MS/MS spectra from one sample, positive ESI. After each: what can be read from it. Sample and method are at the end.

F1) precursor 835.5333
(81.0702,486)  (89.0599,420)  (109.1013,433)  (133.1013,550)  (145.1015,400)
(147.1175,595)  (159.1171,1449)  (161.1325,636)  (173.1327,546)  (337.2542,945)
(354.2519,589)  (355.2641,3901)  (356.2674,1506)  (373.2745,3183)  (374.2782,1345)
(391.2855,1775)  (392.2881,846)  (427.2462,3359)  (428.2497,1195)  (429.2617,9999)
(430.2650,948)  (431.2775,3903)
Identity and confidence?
Best ion formula, uncertain: C48H76NaO10+. (p = 0.78). RT = 3.9 min.
Assigned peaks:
- 81.0702 C6H9+
- 109.1013 C8H13+
- 133.1013 C10H13+
- 145.1015 C11H13+
- 147.1175 C11H15+
- 159.1171 C12H15+
- 161.1325 C12H17+
- 173.1327 C13H17+
- 355.2641 C24H35O2+
- 373.2745 C24H37O3+
- 391.2855 C24H39O4+
- 427.2462 C24H36NaO5+
- 429.2617 C24H38NaO5+
- 431.2775 C24H40NaO5+

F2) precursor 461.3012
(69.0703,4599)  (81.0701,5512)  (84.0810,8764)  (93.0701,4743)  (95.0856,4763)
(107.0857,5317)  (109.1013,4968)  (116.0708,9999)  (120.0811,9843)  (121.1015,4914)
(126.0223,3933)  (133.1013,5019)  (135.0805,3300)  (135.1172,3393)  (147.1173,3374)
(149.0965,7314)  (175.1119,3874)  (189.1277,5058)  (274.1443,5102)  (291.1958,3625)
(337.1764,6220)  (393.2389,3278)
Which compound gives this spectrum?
Best ion formula, uncertain: C26H41N2O5+. (p = 0.55). RT = 3.9 min.
Assigned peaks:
- 69.0703 C5H9+
- 81.0701 C6H9+
- 84.0810 C5H10N+
- 93.0701 C7H9+
- 95.0856 C7H11+
- 107.0857 C8H11+
- 109.1013 C8H13+
- 116.0708 C5H10NO2+
- 120.0811 C8H10N+
- 133.1013 C10H13+
- 135.0805 C9H11O+
- 135.1172 C10H15+
- 147.1173 C11H15+
- 149.0965 C10H13O+
- 175.1119 C12H15O+
- 189.1277 C13H17O+
- 274.1443 C16H20NO3+
- 291.1958 C18H27O3+
- 337.1764 C17H25N2O5+
- 393.2389 C21H33N2O5+ (loss of C5H8)

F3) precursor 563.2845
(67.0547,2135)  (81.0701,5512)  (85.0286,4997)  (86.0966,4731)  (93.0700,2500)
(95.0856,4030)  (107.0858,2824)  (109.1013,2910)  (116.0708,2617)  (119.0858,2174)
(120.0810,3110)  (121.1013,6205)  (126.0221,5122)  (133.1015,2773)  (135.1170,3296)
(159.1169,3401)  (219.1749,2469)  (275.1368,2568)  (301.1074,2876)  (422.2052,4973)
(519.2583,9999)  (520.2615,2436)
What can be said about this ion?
Best ion formula, uncertain: C29H40N4NaO6+. This ion alone may not settle the call. (p = 0.73). RT = 4.0 min.
Assigned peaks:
- 67.0547 C5H7+
- 81.0701 C6H9+
- 85.0286 C4H5O2+
- 86.0966 C5H12N+
- 93.0700 C7H9+
- 95.0856 C7H11+
- 107.0858 C8H11+
- 109.1013 C8H13+
- 116.0708 C5H10NO2+
- 119.0858 C9H11+
- 120.0810 C8H10N+
- 133.1015 C10H13+
- 135.1170 C10H15+
- 159.1169 C12H15+
- 219.1749 C15H23O+
- 275.1368 C13H20N2NaO3+
- 422.2052 C22H29N3NaO4+
- 519.2583 C27H36N4NaO5+ (loss of C2H4O)

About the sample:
Source: Mus musculus
Mass spectrometer: Q Exactive
Material: feces
Method: C18 positive mode DDA Q Exactive
Data set: Maternal Infant Mouse Antibiotics
Tags: antibiotics, milk
